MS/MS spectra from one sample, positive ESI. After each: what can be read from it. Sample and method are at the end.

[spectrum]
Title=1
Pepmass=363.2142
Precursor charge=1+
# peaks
317.2085 = 100.0 [C18H30NaO3+ (CH2O2 lost)]
363.2123 = 71.7 [C19H32NaO5+ precursor]
89.0598 = 20.5
321.1811 = 12.3
67.0545 = 7.9 [C5H7+]
81.0698 = 7.6 [C6H9+]
57.0704 = 7.4 [C4H9+]
121.1011 = 6.8 [C9H13+]
69.0702 = 6.2 [C5H9+]
71.0858 = 6.2 [C5H11+]
93.0696 = 5.7 [C7H9+]
119.0857 = 5.5 [C9H11+]
ID: Best ion formula, uncertain: C19H32NaO5+. Another ion of the same compound would help confirm this. Observed at 6.5 min.

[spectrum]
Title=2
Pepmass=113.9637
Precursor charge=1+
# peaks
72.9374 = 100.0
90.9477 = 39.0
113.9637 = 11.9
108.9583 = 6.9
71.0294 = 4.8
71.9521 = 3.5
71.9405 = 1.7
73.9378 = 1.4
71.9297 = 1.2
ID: Probably not a sample metabolite as such: iron adduct ion, FeC2H4NO+. Observed at 6.3 min.

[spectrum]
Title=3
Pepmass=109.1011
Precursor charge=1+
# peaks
87.0041 = 100.0
67.0546 = 92.2 [C5H7+ (C3H6 lost)]
109.1012 = 58.6 [C8H13+ precursor]
81.0700 = 26.1 [C6H9+ (C2H4 lost)]
77.9989 = 10.1
96.0092 = 9.2
55.0547 = 7.3 [C4H7+ (C4H6 lost)]
79.0544 = 6.3 [C6H7+ (C2H6 lost)]
86.0066 = 5.2
107.0856 = 3.3
65.0388 = 3.0
81.0337 = 2.8
69.0701 = 2.7
72.9373 = 2.7
69.0451 = 2.5
90.9476 = 2.4
68.0578 = 2.4
68.0498 = 1.6
ID: The ion is C8H13+. Observed at 6.3 min.

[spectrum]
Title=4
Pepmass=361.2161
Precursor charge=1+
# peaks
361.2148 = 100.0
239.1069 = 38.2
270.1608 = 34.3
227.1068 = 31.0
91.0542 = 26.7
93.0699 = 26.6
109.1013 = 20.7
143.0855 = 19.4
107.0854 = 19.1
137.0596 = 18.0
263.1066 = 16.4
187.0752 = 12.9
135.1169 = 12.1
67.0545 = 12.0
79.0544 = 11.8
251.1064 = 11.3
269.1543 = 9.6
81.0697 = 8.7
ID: Tentative formulas, best first: C25H29O2+ (score 0.89, explains 93%). Assuming C25H29O2+: main product ions: 269.1543 C18H21O2+, 263.1066 C18H15O2+, 251.1064 C17H15O2+, 239.1069 C16H15O2+, 227.1068 C15H15O2+, 187.0752 C12H11O2+, 143.0855 C11H11+, 137.0596 C8H9O2+, 135.1169 C10H15+, 109.1013 C8H13+, 107.0854 C8H11+, 93.0699 C7H9+, 91.0542 C7H7+, 81.0697 C6H9+, 79.0544 C6H7+, 67.0545 C5H7+. Observed at 6.6 min.

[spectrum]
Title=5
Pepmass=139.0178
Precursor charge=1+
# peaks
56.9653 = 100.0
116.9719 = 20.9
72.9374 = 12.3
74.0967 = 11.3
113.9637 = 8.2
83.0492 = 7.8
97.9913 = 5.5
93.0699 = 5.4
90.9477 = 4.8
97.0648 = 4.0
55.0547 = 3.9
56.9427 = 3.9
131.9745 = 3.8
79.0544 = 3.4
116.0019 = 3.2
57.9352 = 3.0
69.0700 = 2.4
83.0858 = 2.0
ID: Reads as inorganic or metal-containing ion. Observed at 6.4 min.

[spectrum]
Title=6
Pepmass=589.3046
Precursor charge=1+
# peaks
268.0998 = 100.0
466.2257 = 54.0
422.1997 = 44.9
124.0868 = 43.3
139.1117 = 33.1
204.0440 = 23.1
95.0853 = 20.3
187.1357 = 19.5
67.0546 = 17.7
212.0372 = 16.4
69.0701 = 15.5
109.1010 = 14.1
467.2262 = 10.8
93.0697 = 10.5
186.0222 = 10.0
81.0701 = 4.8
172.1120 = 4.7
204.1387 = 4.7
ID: Fragments with one fitting formula: 139.1117 C9H15O+, 124.0868 C6H10N3+, 109.1010 C8H13+, 95.0853 C7H11+, 93.0697 C7H9+, 69.0701 C5H9+, 67.0546 C5H7+. Tentative formulas, best first: C30H45N4O6S+ (score 0.21, explains 100%). Observed at 6.3 min.

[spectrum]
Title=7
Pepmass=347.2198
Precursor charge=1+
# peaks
347.2194 = 100.0 [C19H32NaO4+ precursor]
81.0701 = 16.3 [C6H9+]
187.0755 = 7.5
67.0547 = 6.0 [C5H7+]
329.1747 = 5.6
83.0856 = 5.2 [C6H11+]
165.0914 = 5.1 [C10H13O2+]
119.0848 = 5.0 [C9H11+]
283.1689 = 4.9
300.1966 = 4.9
107.0856 = 4.7 [C8H11+]
91.0542 = 4.6 [C7H7+]
159.1160 = 4.4 [C12H15+]
185.0967 = 4.2 [C13H13O+]
79.0545 = 4.2 [C6H7+]
135.0802 = 4.1 [C9H11O+]
255.1748 = 4.1 [C18H23O+ (CH9NaO3 lost)]
69.0701 = 3.9 [C5H9+]
ID: C19H32NaO4+; most likely C19H32O4 as [M+Na]+. No structure assigned. Another ion of the same compound would help confirm this. Observed at 6.3 min.

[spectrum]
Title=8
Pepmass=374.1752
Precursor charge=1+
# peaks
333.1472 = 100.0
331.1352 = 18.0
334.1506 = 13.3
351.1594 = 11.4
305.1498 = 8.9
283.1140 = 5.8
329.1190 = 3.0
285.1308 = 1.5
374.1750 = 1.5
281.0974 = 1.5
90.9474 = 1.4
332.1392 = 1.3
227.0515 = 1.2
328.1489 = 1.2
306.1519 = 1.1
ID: Reads as metal adduct ion. Observed at 6.4 min.

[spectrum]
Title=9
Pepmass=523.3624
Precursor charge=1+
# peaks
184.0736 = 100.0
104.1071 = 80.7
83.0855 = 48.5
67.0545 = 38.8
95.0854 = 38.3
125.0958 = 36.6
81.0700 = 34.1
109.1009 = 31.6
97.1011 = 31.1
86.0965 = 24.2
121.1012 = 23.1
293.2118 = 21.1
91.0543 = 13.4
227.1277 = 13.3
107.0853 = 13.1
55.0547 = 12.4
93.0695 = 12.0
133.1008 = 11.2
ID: Fragments with one fitting formula: 133.1008 C10H13+, 125.0958 C8H13O+, 121.1012 C9H13+, 109.1009 C8H13+, 107.0853 C8H11+, 104.1071 C5H14NO+, 97.1011 C7H13+, 95.0854 C7H11+, 93.0695 C7H9+, 91.0543 C7H7+, 86.0965 C5H12N+, 83.0855 C6H11+, 81.0700 C6H9+, 67.0545 C5H7+, 55.0547 C4H7+. Commonly read as 104.1071 (choline), though other structures fit. Observed at 6.4 min.

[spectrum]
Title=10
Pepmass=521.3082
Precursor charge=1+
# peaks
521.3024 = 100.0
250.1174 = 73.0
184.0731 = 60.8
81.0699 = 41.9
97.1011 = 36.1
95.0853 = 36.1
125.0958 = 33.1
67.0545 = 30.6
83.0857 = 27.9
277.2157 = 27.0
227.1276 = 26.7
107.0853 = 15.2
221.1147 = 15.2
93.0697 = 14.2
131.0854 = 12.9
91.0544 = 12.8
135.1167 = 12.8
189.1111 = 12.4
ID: Fragments with one fitting formula: 135.1167 C10H15+, 131.0854 C10H11+, 125.0958 C8H13O+, 107.0853 C8H11+, 97.1011 C7H13+, 95.0853 C7H11+, 93.0697 C7H9+, 91.0544 C7H7+, 83.0857 C6H11+, 81.0699 C6H9+, 67.0545 C5H7+. Commonly read as 91.0544 (benzyl or tropylium), though other structures fit. Tentative formulas, best first: C27H46NaO8+ (score 0.14, explains 96%). Observed at 6.3 min.

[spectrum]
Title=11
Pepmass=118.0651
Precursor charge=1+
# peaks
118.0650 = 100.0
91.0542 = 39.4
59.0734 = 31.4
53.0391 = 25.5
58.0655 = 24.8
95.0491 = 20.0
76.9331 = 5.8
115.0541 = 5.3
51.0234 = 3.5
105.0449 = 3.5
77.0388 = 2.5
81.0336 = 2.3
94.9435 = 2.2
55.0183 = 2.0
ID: The ion is C8H8N+. Observed at 6.5 min.

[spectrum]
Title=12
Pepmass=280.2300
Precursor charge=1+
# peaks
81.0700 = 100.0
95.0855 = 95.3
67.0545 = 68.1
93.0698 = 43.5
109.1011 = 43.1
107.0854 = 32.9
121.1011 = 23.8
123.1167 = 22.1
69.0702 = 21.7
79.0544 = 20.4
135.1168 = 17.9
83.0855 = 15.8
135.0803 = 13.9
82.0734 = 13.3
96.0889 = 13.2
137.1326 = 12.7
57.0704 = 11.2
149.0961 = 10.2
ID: Fragments with one fitting formula: 79.0544 C6H7+, 69.0702 C5H9+, 67.0545 C5H7+, 57.0704 C4H9+. Observed at 6.5 min.

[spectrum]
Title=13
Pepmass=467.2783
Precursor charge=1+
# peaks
185.0960 = 100.0 [C13H13O+]
95.0854 = 42.6 [C7H11+]
313.1779 = 41.3
109.1013 = 36.6 [C8H13+]
67.0545 = 30.8 [C5H7+]
81.0700 = 17.9 [C6H9+]
125.0962 = 16.0 [C8H13O+]
107.0856 = 15.6 [C8H11+]
93.0702 = 14.9 [C7H9+]
97.1012 = 8.9 [C7H13+]
467.2805 = 8.5 [C29H39O5+ precursor]
197.0963 = 8.3 [C14H13O+]
155.1069 = 7.3 [C9H15O2+]
135.1169 = 7.2 [C10H15+]
137.0960 = 7.2 [C9H13O+]
83.0857 = 6.7 [C6H11+]
55.0547 = 6.4 [C4H7+]
279.2317 = 6.0 [C18H31O2+]
ID: Best ion formula, uncertain: C29H39O5+. Observed at 6.5 min.

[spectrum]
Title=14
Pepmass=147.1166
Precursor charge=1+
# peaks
123.9643 = 100.0
91.0542 = 99.0 [C7H7+ (C4H8 lost)]
147.1167 = 96.7 [C11H15+ precursor]
105.0698 = 94.7 [C8H9+ (C3H6 lost)]
119.0855 = 67.9 [C9H11+ (C2H4 lost)]
119.0491 = 53.5
64.9275 = 20.5
124.0148 = 17.1
105.9538 = 9.4
79.0543 = 7.8 [C6H7+ (C5H8 lost)]
130.0287 = 6.6
67.0545 = 6.4 [C5H7+ (C6H8 lost)]
120.0526 = 3.1
106.0732 = 3.0
129.0696 = 3.0
117.0693 = 3.0
107.0491 = 2.9
92.0577 = 2.6
ID: Best ion formula, uncertain: C11H15+. Observed at 6.6 min.

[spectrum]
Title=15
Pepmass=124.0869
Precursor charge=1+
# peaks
124.0869 = 100.0 [C6H10N3+ precursor]
81.0700 = 10.6
83.0605 = 6.9 [C4H7N2+ (C2H3N lost)]
69.0702 = 5.8 [C5H9+ (CHN3 lost)]
107.0603 = 3.9 [C6H7N2+ (NH3 lost)]
67.0546 = 3.7 [C5H7+ (CH3N3 lost)]
55.0547 = 3.2 [C4H7+ (C2H3N3 lost)]
79.0543 = 2.2
95.0855 = 1.9
81.0144 = 1.4
82.0732 = 1.4
84.0446 = 1.3
84.0555 = 1.2 [C3H6N3+ (C3H4 lost)]
83.0856 = 1.2
79.0180 = 1.0
60.9581 = 0.8
90.0195 = 0.8
57.0704 = 0.8 [C4H9+ (C2HN3 lost)]
ID: The ion is C6H10N3+. Class: Diazines. Observed at 6.5 min.

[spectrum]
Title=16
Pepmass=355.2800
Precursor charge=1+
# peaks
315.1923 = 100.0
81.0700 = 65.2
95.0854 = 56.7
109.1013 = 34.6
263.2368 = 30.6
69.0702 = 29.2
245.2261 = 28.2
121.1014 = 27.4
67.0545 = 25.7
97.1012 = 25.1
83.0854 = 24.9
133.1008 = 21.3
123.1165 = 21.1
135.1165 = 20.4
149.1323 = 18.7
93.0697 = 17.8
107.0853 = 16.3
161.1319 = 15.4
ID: Fragments with one fitting formula: 149.1323 C11H17+, 135.1165 C10H15+, 133.1008 C10H13+, 123.1165 C9H15+, 121.1014 C9H13+, 109.1013 C8H13+, 107.0853 C8H11+, 97.1012 C7H13+, 95.0854 C7H11+, 93.0697 C7H9+, 83.0854 C6H11+, 81.0700 C6H9+, 69.0702 C5H9+, 67.0545 C5H7+. Observed at 6.2 min.

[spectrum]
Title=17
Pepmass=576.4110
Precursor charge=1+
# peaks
89.0596 = 100.0 [C4H9O2+]
133.0860 = 54.7 [C6H13O3+]
57.0704 = 43.9 [C4H9+]
277.2157 = 26.8 [C18H29O2+]
121.0646 = 26.3 [C8H9O+]
177.1122 = 14.1 [C8H17O4+]
165.0912 = 13.0 [C10H13O2+]
93.0698 = 10.4 [C7H9+]
233.1902 = 9.8 [C16H25O+]
67.0545 = 9.6 [C5H7+]
109.1013 = 8.3 [C8H13+]
107.0854 = 7.8 [C8H11+]
437.8922 = 7.4
81.0699 = 7.0 [C6H9+]
125.0960 = 6.9 [C8H13O+]
318.9699 = 6.8
123.0799 = 6.3 [C8H11O+]
382.8822 = 6.1
ID: Tentatively Anapoe-X-114, CC(C)(C)CC(C)(C)c1ccc(OCCOCCOCCOCCOCCOCCOCCOCCO)cc1 or a related isomer (C30H54O9, [M+NH4]+). Observed at 6.5 min.
Possible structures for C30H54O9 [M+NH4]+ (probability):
  Anapoe-X-114, CC(C)(C)CC(C)(C)c1ccc(OCCOCCOCCOCCOCCOCCOCCOCCO)cc1 41%
  CCCCCCCCc1ccc(OCCOCCOCCOCCOCCOCCOCCOCCO)cc1 9%
  other 50%

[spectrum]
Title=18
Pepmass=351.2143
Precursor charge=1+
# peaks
123.0052 = 100.0 [C4H4NaO3+]
351.2142 = 24.6 [C18H32NaO5+ precursor]
237.1102 = 17.3 [C11H18NaO4+]
223.0941 = 14.0 [C10H16NaO4+]
81.0700 = 13.2 [C6H9+]
193.0831 = 12.1 [C9H14NaO3+]
93.0698 = 10.8 [C7H9+]
277.2160 = 10.8 [C18H29O2+ (H3NaO3 lost)]
95.0854 = 10.7 [C7H11+]
109.1011 = 8.3 [C8H13+]
119.0856 = 7.6 [C9H11+]
79.0544 = 7.1 [C6H7+]
67.0546 = 7.1 [C5H7+]
69.0702 = 6.9 [C5H9+]
133.1009 = 6.4 [C10H13+]
71.0856 = 6.4 [C5H11+]
107.0854 = 6.4 [C8H11+]
153.1273 = 5.4 [C10H17O+]
ID: Best ion formula, uncertain: C18H32NaO5+. Observed at 6.3 min.

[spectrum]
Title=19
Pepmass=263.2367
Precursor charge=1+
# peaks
263.2366 = 100.0 [C18H31O+ precursor]
81.0700 = 60.9 [C6H9+]
95.0855 = 58.7 [C7H11+]
245.2263 = 46.6 [C18H29+ (H2O lost)]
109.1012 = 42.7 [C8H13+]
67.0546 = 33.7 [C5H7+]
133.1011 = 22.0 [C10H13+]
121.1011 = 20.5 [C9H13+]
123.1167 = 20.2 [C9H15+]
93.0698 = 17.9 [C7H9+]
147.1168 = 17.2 [C11H15+]
119.0854 = 17.1 [C9H11+]
107.0855 = 17.0 [C8H11+]
135.1167 = 15.7 [C10H15+]
161.1324 = 15.1 [C12H17+]
57.0704 = 13.1 [C4H9+]
149.1325 = 11.9 [C11H17+]
163.1481 = 11.6 [C12H19+]
ID: The ion is C18H31O+. Class: Fatty Acyls. Observed at 6.6 min.

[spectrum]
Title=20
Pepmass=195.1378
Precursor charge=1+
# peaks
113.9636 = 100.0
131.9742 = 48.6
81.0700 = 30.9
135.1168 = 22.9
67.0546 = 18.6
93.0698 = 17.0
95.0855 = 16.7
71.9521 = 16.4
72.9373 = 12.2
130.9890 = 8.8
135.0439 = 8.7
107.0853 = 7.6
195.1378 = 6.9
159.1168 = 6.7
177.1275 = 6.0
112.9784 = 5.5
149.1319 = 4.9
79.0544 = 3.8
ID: C12H19O2+; most likely C12H18O2 as [M+H]+. No structure assigned. Some main peaks are unassigned, so the spectrum may be mixed. Observed at 6.4 min.

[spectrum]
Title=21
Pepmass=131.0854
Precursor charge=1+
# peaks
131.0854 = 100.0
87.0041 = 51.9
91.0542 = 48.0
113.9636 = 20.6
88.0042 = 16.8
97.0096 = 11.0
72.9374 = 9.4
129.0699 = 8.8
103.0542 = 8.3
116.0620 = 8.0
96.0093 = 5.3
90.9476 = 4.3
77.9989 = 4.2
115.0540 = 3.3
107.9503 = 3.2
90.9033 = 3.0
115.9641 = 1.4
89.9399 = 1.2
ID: Best ion formula, uncertain: C10H11+. Observed at 6.3 min.

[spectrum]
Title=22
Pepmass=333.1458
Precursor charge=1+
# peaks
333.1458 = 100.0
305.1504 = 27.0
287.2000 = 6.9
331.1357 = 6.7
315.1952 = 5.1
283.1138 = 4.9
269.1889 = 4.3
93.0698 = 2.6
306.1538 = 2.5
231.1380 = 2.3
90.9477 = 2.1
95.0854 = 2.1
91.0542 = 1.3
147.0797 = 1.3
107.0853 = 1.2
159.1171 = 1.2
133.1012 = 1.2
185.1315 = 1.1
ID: The ion is C20H22NaO3+. Another ion of the same compound would help confirm this. Observed at 6.4 min.

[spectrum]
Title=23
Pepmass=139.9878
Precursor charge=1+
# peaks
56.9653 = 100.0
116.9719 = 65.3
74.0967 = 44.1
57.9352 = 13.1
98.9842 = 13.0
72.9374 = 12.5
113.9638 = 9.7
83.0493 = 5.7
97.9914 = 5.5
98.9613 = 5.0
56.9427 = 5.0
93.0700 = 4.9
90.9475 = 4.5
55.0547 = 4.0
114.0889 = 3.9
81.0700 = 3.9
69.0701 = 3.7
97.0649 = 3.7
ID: Reads as inorganic or metal-containing ion. Observed at 6.6 min.

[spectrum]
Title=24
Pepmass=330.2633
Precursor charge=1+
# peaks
203.1068 = 100.0
57.0703 = 46.7 [C4H9+]
285.1850 = 41.9
277.2162 = 34.7 [C18H29O2+ (2 H2O + NH3 lost)]
81.0698 = 32.4 [C6H9+]
71.0858 = 29.4 [C5H11+]
141.1272 = 29.4 [C9H17O+]
107.0855 = 29.1 [C8H11+]
95.0850 = 28.7 [C7H11+]
285.1376 = 16.3
119.0853 = 15.9 [C9H11+]
267.1262 = 15.8
267.1738 = 15.2
67.0545 = 13.8 [C5H7+]
109.1011 = 12.7 [C8H13+]
93.0699 = 12.2 [C7H9+]
147.0797 = 11.8 [C10H11O+]
69.0701 = 11.5 [C5H9+]
ID: C18H36NO4+; most likely C18H32O4 as [M+NH4]+. No structure assigned. Observed at 6.6 min.
Possible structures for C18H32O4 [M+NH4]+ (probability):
  9,10-Dioxo-octadecanoic acid, CCCCCCCCC(=O)C(=O)CCCCCCCC(=O)O 31%
  other 69%

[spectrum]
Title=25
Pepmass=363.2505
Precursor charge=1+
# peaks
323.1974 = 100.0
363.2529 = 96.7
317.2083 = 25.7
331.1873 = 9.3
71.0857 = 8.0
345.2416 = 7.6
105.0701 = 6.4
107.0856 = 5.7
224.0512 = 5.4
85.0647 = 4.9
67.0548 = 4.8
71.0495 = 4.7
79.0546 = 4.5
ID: Neutral losses: C2H6O to 317.2083. Fragments with one fitting formula: 107.0856 C8H11+, 105.0701 C8H9+, 71.0857 C5H11+. Observed at 6.3 min.

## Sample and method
Source given for the study: C57BL/6N
Instrument: Q Exactive
Preparation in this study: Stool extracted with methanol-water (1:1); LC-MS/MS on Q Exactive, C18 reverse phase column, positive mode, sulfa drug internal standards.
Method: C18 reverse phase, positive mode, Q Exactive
Latitude and longitude as deposited: 42.06 N, 87.67 W
Material: rodent bedding
Extract: methanol-water (1:1)
Time: surgery
Title: ONR Primary - Stool
MassIVE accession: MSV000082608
